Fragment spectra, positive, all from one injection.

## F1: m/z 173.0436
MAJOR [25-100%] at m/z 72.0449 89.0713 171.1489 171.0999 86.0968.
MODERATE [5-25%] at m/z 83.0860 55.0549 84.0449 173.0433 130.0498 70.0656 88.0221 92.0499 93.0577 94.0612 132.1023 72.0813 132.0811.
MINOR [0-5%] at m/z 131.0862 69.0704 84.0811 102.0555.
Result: Ion formula probably C6H6N4NaO+. Another ion of the same compound would help confirm this. Much of the strong signal is not assigned to this ion. Retention time: 4.0 min.

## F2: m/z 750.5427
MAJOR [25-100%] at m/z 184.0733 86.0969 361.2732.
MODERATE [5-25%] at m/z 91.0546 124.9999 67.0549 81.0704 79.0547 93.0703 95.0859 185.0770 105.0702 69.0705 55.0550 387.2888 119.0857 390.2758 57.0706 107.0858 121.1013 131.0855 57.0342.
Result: Ion formula probably C41H78NNaO7P+. Class: Glycerophospholipids. Another ion of the same compound would help confirm this. Retention time: 3.9 min.
Annotated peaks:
- m/z 390.2758 C18H42NNaO4P+
- m/z 387.2888 C23H40NaO3+
- m/z 361.2732 C21H38NaO3+
- m/z 131.0855 C10H11+
- m/z 119.0857 C9H11+
- m/z 107.0858 C8H11+
- m/z 105.0702 C8H9+
- m/z 95.0859 C7H11+
- m/z 93.0703 C7H9+
- m/z 91.0546 C7H7+
- m/z 86.0969 C5H12N+
- m/z 81.0704 C6H9+
- m/z 79.0547 C6H7+
- m/z 69.0705 C5H9+
- m/z 67.0549 C5H7+
- m/z 57.0706 C4H9+
- m/z 57.0342 C3H5O+
- m/z 55.0550 C4H7+

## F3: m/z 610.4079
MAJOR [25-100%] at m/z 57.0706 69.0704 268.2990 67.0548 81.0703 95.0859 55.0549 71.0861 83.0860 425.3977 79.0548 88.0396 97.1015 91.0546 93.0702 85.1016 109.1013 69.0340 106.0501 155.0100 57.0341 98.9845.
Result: Likely the lipid LPS 24:0 (C30H60NO9P, [M+H]+). Retention time: 4.0 min.
Annotated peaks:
- m/z 155.0100 C3H8O5P+
- m/z 109.1013 C8H13+
- m/z 106.0501 C3H8NO3+
- m/z 98.9845 H4O4P+
- m/z 97.1015 C7H13+
- m/z 95.0859 C7H11+
- m/z 93.0702 C7H9+
- m/z 91.0546 C7H7+
- m/z 88.0396 C3H6NO2+
- m/z 85.1016 C6H13+
- m/z 83.0860 C6H11+
- m/z 81.0703 C6H9+
- m/z 79.0548 C6H7+
- m/z 71.0861 C5H11+
- m/z 69.0704 C5H9+
- m/z 69.0340 C4H5O+
- m/z 67.0548 C5H7+
- m/z 57.0706 C4H9+
- m/z 57.0341 C3H5O+
- m/z 55.0549 C4H7+

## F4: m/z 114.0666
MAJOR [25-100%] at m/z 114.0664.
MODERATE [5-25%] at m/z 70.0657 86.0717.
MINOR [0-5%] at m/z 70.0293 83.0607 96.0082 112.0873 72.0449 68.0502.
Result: Likely formula C4H7N3O ([M+H]+, ion C4H8N3O+). Retention time: 3.9 min.

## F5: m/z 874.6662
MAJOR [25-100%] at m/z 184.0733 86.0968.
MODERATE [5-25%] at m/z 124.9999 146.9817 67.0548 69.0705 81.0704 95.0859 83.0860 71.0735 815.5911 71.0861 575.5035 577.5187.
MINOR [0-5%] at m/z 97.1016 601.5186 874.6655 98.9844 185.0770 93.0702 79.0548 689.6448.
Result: Small ions: 95.0859 C7H11+, 86.0968 C5H12N+, 83.0860 C6H11+, 81.0704 C6H9+, 71.0861 C5H11+, 69.0705 C5H9+, 67.0548 C5H7+. No formula scored well. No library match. Retention time: 3.9 min.

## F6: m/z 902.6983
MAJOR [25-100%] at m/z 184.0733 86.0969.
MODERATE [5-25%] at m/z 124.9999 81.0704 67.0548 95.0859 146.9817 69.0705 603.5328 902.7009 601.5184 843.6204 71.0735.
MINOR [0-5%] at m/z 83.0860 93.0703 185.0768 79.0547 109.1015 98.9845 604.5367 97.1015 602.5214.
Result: Likely formula C54H96NO7P ([M+H]+, ion C54H97NO7P+). This scan alone may not settle the call. Retention time: 3.9 min.
Annotated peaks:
- m/z 601.5184 C39H69O4+
- m/z 184.0733 C5H15NO4P+
- m/z 124.9999 C2H6O4P+
- m/z 95.0859 C7H11+
- m/z 93.0703 C7H9+
- m/z 86.0969 C5H12N+
- m/z 83.0860 C6H11+
- m/z 81.0704 C6H9+
- m/z 79.0547 C6H7+
- m/z 69.0705 C5H9+
- m/z 67.0548 C5H7+

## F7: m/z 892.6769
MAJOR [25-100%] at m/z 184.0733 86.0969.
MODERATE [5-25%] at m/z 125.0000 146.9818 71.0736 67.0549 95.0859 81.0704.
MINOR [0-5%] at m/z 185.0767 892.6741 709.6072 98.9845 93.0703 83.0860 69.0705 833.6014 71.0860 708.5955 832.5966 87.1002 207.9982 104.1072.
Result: Ion formula probably C50H96NNaO8P+. Retention time: 3.9 min.
Annotated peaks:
- m/z 892.6741 C50H96NNaO8P+ (precursor)
- m/z 146.9818 C2H5NaO4P+
- m/z 95.0859 C7H11+
- m/z 86.0969 C5H12N+
- m/z 81.0704 C6H9+
- m/z 67.0549 C5H7+

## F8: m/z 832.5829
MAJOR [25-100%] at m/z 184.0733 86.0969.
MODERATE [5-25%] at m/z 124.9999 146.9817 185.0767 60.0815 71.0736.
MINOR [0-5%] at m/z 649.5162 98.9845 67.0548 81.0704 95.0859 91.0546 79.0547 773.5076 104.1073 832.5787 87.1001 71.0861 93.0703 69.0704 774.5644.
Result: Ion formula probably C46H84NNaO8P+. Retention time: 3.9 min.
Annotated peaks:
- m/z 832.5787 C46H84NNaO8P+ (precursor)
- m/z 146.9817 C2H5NaO4P+
- m/z 86.0969 C5H12N+
- m/z 60.0815 C3H10N+

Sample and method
Mass spectrometer: Q Exactive Plus
Study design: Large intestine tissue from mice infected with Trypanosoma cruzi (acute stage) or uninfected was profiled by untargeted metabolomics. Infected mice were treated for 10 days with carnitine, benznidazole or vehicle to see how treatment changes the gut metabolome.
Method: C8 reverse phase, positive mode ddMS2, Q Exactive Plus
Run type: blank
Dataset: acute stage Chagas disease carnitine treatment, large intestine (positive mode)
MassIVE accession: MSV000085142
